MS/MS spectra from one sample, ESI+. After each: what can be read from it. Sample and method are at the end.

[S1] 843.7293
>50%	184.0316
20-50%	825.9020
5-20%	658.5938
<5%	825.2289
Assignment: A weak lead: SM 44:0;O3, C49H101N2O7P, [M+H-H2O]+. Retention time: 66.8 min.

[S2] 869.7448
>50%	184.0758 [C12H10NO+],851.9126
20-50%	475.4893 [C33H63O+],756.7483,757.7535
5-20%	476.5423,501.5868,612.6536,613.6332,809.8817,810.8303,811.9976,851.0325
<5%	684.7789
Assignment: A weak lead: SM 46:2;O2, C51H101N2O6P, [M+H]+. Retention time: 66.9 min.

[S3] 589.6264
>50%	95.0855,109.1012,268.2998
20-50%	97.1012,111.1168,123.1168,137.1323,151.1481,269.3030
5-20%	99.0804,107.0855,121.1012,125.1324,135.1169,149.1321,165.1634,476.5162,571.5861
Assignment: Small ions: 165.1634 C12H21+, 151.1481 C11H19+, 149.1321 C11H17+, 137.1323 C10H17+, 135.1169 C10H15+, 125.1324 C9H17+, 123.1168 C9H15+, 121.1012 C9H13+, 111.1168 C8H15+, 109.1012 C8H13+, 107.0855 C8H11+, 97.1012 C7H13+, 95.0855 C7H11+. No confident formula. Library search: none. Retention time: 66.4 min.

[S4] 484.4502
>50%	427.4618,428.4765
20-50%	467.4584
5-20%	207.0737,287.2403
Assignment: Tentative composition C33H58NO+. This scan alone may not settle the call. Retention time: 66.6 min.

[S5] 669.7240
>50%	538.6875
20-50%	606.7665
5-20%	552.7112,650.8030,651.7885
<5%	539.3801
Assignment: Reads as inorganic or metal-containing ion. Retention time: 67.2 min.

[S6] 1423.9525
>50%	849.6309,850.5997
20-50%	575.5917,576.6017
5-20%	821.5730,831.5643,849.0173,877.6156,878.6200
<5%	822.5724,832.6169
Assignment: Tentative composition C77H142NaO17P2+. This scan alone may not settle the call. Much of the strong signal is not assigned to this ion. Retention time: 66.3 min.

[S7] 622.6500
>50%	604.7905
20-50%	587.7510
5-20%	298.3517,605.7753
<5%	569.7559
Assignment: Reads as inorganic or metal-containing ion. Retention time: 66.7 min.

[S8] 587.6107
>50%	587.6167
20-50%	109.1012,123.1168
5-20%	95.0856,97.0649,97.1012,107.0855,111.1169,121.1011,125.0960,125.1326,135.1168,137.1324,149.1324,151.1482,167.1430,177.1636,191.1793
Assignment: Small ions: 151.1482 C11H19+, 149.1324 C11H17+, 137.1324 C10H17+, 135.1168 C10H15+, 125.1326 C9H17+, 123.1168 C9H15+, 121.1011 C9H13+, 111.1169 C8H15+, 109.1012 C8H13+, 107.0855 C8H11+, 97.1012 C7H13+, 95.0856 C7H11+. Ranked ion formulas (unconfirmed): C41H79O+ (score 0.48, explains 97%). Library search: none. Retention time: 67.1 min.

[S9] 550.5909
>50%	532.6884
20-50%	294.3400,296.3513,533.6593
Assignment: Tentative composition C37H76NO+. Retention time: 67.0 min.

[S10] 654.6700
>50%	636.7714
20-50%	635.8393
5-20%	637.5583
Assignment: Reads as inorganic or metal-containing ion. Retention time: 66.5 min.

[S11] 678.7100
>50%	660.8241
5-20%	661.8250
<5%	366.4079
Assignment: Tentative composition C45H92NO2+. Retention time: 66.9 min.

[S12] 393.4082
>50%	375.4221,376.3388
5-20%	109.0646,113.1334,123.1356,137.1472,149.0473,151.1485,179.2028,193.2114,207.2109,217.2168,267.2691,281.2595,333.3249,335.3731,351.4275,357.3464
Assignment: The ion is C27H53O+. This scan alone may not settle the call. Much of the strong signal is not assigned to this ion. Retention time: 67.2 min.

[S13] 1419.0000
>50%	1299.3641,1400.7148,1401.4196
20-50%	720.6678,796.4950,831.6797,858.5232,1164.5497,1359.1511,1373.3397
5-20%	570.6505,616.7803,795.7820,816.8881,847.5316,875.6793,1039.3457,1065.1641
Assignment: Tentative composition C77H146NO17P2+. This scan alone may not settle the call. Much of the strong signal is not assigned to this ion. Retention time: 67.2 min.

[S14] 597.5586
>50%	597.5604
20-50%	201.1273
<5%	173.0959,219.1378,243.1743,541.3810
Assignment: Ranked ion formulas (unconfirmed): C41H73O2+ (score 0.80, explains 86%). Top candidate: [M+H]+ of C41H72O2. Assuming C41H73O2+: fragment formulas: 243.1743 C17H23O+, 219.1378 C14H19O2+, 201.1273 C14H17O+, 173.0959 C12H13O+. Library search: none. Retention time: 66.8 min.

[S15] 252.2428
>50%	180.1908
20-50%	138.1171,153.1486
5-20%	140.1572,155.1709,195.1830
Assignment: The ion is C15H30N3+. This scan alone may not settle the call. Much of the strong signal is not assigned to this ion. Retention time: 66.5 min.

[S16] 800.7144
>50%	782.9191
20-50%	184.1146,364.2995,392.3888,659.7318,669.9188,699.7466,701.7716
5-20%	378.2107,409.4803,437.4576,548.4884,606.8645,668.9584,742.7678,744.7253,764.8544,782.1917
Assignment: Tentative composition C51H94NO5+. This scan alone may not settle the call. Much of the strong signal is not assigned to this ion. Retention time: 66.2 min.

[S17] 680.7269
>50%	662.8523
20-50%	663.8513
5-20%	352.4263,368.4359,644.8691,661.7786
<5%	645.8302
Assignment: Reads as inorganic or metal-containing ion. This scan alone may not settle the call. Retention time: 66.2 min.

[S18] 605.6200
>50%	95.0855 [C7H11+],97.1011 [C7H13+],109.1011 [C8H13+],123.1167 [C9H15+],575.6232
20-50%	111.1168 [C8H15+],121.1011 [C9H13+],125.0958 [C8H13O+],135.1167 [C10H15+],137.1321 [C10H17+],149.1322 [C11H17+],191.1790 [C14H23+],324.3611,549.4781
5-20%	107.0854 [C8H11+],125.1322 [C9H17+],163.1478 [C12H19+],265.2523 [C18H33O+]
Assignment: Tentative composition C41H81O2+. This scan alone may not settle the call. Retention time: 66.4 min.

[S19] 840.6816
>50%	390.3113 [C21H45NO3P+]
20-50%	451.4968,822.8562
5-20%	292.3162
<5%	392.3397,418.3752
Assignment: A weak lead: PE O-44:3, C49H94NO7P, [M+H]+. This scan alone may not settle the call. Retention time: 67.0 min.

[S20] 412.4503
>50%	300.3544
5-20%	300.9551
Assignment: Tentative composition C27H58NO+. Much of the strong signal is not assigned to this ion. Retention time: 67.0 min.

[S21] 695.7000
>50%	352.3929 [C24H50N+],550.5911 [C37H76NO+],639.4888
20-50%	95.0854 [C7H11+],109.1010 [C8H13+],146.1535 [C8H20NO+],149.0594,296.3304 [C20H42N+],300.3255 [C19H42NO+],339.3234 [C22H43O2+],353.3973,356.3882 [C23H50NO+],583.4242,676.7383,677.7448
5-20%	258.1864,382.4016 [C25H52NO+],457.2857
Assignment: Tentative composition C44H91N2O3+. This ion alone may not settle the call. Retention time: 66.9 min.

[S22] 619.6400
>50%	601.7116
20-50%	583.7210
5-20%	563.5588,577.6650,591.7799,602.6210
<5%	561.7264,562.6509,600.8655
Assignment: The ion is C42H83O2+. This scan alone may not settle the call. Retention time: 66.8 min.

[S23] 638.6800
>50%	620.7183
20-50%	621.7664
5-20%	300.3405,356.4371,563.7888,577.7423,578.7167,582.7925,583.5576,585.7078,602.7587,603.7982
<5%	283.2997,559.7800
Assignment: Tentative composition C42H88NO2+. This scan alone may not settle the call. Retention time: 67.0 min.

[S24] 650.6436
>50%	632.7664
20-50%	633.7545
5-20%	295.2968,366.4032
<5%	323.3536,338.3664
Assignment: Tentative composition C42H84NO3+. Retention time: 66.3 min.

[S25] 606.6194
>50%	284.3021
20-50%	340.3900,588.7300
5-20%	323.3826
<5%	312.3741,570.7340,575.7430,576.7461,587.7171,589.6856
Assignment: Tentative composition C40H80NO2+. This scan alone may not settle the call. Much of the strong signal is not assigned to this ion. Retention time: 66.4 min.

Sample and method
Source: Homo sapiens
Mass spectrometer: LTQ Orbitrap Velos
Treatment: mock infection
Method: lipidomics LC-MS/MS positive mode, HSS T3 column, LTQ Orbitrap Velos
Time: 0 h
Material: primary human airway epithelial cells
Project: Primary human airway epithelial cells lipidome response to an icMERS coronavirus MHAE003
